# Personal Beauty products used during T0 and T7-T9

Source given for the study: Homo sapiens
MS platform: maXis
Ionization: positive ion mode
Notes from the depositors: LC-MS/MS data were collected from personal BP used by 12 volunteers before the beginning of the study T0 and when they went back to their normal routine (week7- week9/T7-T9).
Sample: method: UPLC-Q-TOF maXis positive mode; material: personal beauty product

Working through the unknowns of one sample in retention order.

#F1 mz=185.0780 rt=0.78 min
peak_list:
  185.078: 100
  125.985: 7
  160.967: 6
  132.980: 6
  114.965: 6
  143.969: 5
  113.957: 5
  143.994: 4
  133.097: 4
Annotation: Tentative composition C7H14NaO4+. This ion alone may not settle the call.

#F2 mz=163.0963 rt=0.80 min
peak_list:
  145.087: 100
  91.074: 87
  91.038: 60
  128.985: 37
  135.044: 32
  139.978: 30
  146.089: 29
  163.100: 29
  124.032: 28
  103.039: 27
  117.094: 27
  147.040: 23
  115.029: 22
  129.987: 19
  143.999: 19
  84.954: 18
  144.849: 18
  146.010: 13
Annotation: Likely formula C7H14O4 ([M+H]+, ion C7H15O4+).

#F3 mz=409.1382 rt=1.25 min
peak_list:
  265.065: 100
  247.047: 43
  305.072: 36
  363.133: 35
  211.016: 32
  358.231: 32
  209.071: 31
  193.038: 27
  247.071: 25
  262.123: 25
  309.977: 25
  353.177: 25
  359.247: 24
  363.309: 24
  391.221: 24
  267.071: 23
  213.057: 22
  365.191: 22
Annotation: Ranked ion formulas (unconfirmed): C20H20F3N2O4+ 0.35; C22H21N2O6+ 0.22. Losses from the precursor: CH2O2 to 363.133.

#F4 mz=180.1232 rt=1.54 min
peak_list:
  163.097: 100  # C7H15O4+ (NH3 lost)
  145.084: 78  # C7H13O3+ (H2O + NH3 lost)
  91.039: 44  # C3H7O3+ (C4H11NO lost)
  146.088: 24
  117.089: 18
  91.073: 15
  103.038: 13  # C4H7O3+ (C3H11NO lost)
  97.995: 12
  89.059: 11  # C4H9O2+ (C3H9NO2 lost)
  168.056: 11
  180.125: 9
  110.054: 9
  166.952: 9
  163.122: 9
  162.994: 9
  164.141: 8
  109.055: 8
  92.041: 8
Annotation: Tentative composition C7H18NO4+. A better scan would help confirm this.

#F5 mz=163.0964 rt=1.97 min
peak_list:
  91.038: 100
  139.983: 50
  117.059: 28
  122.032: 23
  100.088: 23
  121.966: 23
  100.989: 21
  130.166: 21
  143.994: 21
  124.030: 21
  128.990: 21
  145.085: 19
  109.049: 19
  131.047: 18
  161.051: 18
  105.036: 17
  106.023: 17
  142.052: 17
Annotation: Tentative composition C7H15O4+. Much of the strong signal is not assigned to this ion.

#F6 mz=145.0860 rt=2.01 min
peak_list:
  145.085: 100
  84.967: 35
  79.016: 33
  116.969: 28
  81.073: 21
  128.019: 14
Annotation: Likely formula C7H12O3 ([M+H]+, ion C7H13O3+).

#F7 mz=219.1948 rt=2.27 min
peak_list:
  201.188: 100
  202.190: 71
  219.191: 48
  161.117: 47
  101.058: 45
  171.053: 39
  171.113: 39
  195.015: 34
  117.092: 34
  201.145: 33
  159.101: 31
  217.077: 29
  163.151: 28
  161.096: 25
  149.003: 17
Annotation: Tentative composition C12H27O3+. A better scan would help confirm this. Much of the strong signal is not assigned to this ion.

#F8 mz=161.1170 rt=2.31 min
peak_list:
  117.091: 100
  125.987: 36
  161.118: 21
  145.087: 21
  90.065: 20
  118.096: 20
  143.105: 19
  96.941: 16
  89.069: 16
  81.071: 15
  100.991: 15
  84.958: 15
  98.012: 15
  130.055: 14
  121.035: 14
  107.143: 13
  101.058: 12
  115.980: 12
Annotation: Tentative composition C8H17O3+. Much of the strong signal is not assigned to this ion.

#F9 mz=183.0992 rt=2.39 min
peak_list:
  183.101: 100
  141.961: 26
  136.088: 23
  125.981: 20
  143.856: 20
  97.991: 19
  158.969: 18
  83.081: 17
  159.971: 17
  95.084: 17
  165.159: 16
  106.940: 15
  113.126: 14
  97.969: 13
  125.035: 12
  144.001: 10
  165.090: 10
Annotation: Tentative composition C8H16NaO3+. This ion alone may not settle the call. Much of the strong signal is not assigned to this ion.

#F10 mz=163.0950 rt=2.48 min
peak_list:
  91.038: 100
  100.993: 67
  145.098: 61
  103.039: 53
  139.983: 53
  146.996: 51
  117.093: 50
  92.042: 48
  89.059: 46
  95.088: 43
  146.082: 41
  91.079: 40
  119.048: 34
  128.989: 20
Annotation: Small ions: 103.039 C4H7O3+, 91.038 C3H7O3+, 89.059 C4H9O2+.

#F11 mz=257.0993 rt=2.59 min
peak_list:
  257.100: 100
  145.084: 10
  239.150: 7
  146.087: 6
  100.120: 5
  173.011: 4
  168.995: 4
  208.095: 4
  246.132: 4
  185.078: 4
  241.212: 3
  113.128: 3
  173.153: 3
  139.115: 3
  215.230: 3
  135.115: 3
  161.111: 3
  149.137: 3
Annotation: Not annotated.

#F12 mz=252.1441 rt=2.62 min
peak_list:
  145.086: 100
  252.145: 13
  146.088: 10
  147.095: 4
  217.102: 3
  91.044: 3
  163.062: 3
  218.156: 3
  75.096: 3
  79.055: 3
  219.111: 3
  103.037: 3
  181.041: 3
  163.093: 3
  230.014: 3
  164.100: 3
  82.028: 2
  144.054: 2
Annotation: Ranked ion formulas (unconfirmed): C10H22NO6+ 0.23.

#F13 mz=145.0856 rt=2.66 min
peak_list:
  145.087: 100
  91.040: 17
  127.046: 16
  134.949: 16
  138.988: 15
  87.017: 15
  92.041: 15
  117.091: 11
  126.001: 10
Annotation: Tentative composition C7H13O3+.

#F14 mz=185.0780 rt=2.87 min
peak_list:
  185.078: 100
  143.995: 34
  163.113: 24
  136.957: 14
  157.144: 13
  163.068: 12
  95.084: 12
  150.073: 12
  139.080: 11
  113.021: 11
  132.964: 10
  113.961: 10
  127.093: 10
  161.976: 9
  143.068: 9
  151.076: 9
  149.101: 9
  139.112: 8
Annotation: Losses from the precursor: HCl to 149.101, C2H2O to 143.068.

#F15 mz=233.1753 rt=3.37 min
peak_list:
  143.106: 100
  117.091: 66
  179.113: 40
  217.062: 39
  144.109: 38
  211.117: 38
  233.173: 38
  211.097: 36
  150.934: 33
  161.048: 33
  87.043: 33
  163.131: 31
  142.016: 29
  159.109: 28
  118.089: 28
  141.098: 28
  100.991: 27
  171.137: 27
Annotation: The ion at 117.091 would be the monomer if this is a proton-bound dimer. Small ions: 163.131 C8H19O3+, 87.043 C4H7O2+.

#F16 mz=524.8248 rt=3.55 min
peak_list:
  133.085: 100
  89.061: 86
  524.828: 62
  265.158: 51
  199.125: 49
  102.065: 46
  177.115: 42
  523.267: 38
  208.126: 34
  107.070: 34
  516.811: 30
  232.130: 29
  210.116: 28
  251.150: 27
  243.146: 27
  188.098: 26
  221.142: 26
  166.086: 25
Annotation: Small ions: 107.070 C4H11O3+, 102.065 C3H8N3O+, 89.061 C4H9O2+.

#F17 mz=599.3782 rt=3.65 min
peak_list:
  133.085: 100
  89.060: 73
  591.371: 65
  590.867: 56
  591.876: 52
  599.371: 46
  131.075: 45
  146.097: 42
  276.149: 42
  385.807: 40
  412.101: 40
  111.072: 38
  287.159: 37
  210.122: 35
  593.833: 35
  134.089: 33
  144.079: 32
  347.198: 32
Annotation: Small ions: 146.097 C10H12N+, 89.060 C4H9O2+.

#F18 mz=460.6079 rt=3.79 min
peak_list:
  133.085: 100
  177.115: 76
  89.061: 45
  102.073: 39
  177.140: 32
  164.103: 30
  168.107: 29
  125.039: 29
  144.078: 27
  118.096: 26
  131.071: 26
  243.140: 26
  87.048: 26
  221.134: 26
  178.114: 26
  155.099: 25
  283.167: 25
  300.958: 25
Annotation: Small ions: 89.061 C4H9O2+.

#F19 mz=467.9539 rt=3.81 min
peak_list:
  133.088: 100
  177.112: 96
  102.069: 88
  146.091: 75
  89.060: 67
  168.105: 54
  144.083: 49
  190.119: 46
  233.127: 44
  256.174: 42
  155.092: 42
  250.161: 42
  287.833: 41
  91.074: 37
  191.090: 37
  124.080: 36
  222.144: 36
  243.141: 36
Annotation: Small ions: 146.091 C5H12N3O2+, 91.074 C4H11O2+, 89.060 C4H9O2+.

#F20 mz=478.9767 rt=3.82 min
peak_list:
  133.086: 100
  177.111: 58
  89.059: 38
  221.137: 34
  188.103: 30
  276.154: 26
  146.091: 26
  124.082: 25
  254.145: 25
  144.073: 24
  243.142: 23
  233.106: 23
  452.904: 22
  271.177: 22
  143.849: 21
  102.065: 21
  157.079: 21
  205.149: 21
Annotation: Small ions: 146.091 C5H12N3O2+, 102.065 C3H8N3O+, 89.059 C4H9O2+.

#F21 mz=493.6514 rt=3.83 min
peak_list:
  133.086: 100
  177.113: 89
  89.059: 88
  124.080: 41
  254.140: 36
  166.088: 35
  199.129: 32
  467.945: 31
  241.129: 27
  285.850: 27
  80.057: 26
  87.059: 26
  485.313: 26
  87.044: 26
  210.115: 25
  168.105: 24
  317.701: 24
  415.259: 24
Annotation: Small ions: 89.059 C4H9O2+, 87.044 C4H7O2+.

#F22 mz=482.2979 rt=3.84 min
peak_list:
  133.087: 100  # C6H13O3+
  89.058: 53  # C4H9O2+
  199.125: 45
  177.110: 39
  221.134: 31  # C17H17+
  131.070: 22  # C6H11O3+
  251.153: 17
  102.067: 16
  298.071: 16
  309.211: 16
  361.153: 16
  244.158: 15
  295.694: 15
  124.081: 14
  156.104: 14
  155.097: 14
  339.218: 14  # C19H31O5+
  354.221: 14
Annotation: Tentative composition C22H44NO10+. The call may need more than this one scan.

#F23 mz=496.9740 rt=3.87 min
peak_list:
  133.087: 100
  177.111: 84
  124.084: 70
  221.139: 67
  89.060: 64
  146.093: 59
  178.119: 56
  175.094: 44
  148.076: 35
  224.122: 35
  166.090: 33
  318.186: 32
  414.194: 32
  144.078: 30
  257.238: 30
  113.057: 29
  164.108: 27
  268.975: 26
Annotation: Small ions: 164.108 C10H14NO+, 89.060 C4H9O2+.

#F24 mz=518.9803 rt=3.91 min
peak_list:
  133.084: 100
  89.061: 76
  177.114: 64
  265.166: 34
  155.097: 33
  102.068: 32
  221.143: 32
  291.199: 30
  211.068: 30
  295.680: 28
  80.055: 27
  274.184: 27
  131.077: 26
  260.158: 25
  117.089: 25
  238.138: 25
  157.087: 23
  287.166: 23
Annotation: Small ions: 89.061 C4H9O2+.

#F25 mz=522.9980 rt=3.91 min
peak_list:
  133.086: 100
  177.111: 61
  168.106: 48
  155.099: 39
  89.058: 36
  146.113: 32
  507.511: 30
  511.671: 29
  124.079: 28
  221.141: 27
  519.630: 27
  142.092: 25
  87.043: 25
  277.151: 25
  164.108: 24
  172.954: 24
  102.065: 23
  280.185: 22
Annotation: Small ions: 164.108 C10H14NO+, 102.065 C3H8N3O+, 87.043 C4H7O2+.
